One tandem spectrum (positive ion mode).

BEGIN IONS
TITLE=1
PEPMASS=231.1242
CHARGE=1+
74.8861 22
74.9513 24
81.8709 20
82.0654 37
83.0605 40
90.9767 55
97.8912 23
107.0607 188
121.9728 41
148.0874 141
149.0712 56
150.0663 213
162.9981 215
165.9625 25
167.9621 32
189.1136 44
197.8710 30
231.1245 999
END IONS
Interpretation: C12H15N4O+; most likely C12H14N4O as [M+H]+. No structure assigned. This scan alone may not settle the call. Confidence 0.88. tR 377 s.
Peaks: 82.0654: C5H8N+ | 83.0605: C4H7N2+ | 107.0607: C6H7N2+ | 148.0874: C8H10N3+ (C4H5NO lost) | 149.0712: C8H9N2O+ (C4H6N2 lost) | 150.0663: C7H8N3O+ (C5H7N lost) | 189.1136: C10H13N4+ (C2H2O lost) | 231.1245: C12H15N4O+ precursor

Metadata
Source given for the study: environmental samples
Mass spectrometer: Q Exactive
Preparation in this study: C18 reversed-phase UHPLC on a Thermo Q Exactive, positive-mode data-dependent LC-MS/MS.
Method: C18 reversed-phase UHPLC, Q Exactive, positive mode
Data set: EMP 500 Metabolomics
Keywords: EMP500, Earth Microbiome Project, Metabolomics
